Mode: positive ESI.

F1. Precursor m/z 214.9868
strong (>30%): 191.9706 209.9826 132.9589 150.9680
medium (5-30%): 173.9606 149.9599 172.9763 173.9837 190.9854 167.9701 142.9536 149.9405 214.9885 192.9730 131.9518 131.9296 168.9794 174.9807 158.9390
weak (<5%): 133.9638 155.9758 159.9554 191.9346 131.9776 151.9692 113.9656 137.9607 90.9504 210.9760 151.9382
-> Likely inorganic or metal-containing ion. RT = 14.9 min

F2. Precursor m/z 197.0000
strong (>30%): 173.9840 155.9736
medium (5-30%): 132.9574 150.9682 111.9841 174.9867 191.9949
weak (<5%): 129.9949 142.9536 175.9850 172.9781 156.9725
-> Likely inorganic or metal-containing ion. RT = 14.9 min

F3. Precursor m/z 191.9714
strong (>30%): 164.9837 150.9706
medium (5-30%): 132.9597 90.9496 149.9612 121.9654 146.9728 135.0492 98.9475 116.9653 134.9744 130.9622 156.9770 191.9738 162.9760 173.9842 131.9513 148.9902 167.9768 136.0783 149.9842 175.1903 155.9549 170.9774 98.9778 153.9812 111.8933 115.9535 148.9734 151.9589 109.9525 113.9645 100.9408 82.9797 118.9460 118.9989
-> Likely inorganic or metal-containing ion. RT = 15.0 min

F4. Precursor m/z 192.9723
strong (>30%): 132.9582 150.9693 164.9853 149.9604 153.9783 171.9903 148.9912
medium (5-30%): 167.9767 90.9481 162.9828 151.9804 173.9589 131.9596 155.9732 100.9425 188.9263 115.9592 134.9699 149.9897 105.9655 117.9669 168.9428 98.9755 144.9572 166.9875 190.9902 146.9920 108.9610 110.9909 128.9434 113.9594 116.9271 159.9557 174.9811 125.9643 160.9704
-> Likely inorganic or metal-containing ion. RT = 15.0 min

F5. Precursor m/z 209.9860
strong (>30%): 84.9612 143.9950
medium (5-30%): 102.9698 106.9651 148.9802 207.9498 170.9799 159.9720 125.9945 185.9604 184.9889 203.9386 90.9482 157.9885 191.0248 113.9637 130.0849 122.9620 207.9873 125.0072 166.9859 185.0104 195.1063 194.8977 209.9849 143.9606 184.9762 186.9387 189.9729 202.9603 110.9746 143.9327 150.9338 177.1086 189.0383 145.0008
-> Likely inorganic or metal-containing ion. RT = 15.0 min

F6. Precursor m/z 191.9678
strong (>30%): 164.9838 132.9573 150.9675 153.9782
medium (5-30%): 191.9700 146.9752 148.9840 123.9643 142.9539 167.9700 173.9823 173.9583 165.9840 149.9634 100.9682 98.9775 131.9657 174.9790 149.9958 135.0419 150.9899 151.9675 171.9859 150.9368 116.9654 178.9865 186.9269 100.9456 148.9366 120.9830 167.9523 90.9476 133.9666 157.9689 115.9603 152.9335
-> Likely inorganic or metal-containing ion. RT = 15.0 min

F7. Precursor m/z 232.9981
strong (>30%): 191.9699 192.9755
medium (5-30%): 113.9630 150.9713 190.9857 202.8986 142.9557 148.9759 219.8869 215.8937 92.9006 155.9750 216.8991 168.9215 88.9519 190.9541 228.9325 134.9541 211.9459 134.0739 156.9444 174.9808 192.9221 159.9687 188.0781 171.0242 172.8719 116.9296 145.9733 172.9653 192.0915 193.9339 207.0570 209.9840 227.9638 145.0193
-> Likely inorganic or metal-containing ion. RT = 15.0 min

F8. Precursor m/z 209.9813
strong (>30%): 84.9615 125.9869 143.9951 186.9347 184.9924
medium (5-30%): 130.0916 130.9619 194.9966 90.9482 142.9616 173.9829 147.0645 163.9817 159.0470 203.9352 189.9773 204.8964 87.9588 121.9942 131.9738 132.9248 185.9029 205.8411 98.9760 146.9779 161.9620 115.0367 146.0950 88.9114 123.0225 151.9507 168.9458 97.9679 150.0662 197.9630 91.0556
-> Likely inorganic or metal-containing ion. RT = 15.0 min

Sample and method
Species: Mus musculus
Instrument: maXis
Preparation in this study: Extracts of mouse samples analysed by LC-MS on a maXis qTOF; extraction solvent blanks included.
Model: MUP-uPA
Genotype: wild type
Dataset: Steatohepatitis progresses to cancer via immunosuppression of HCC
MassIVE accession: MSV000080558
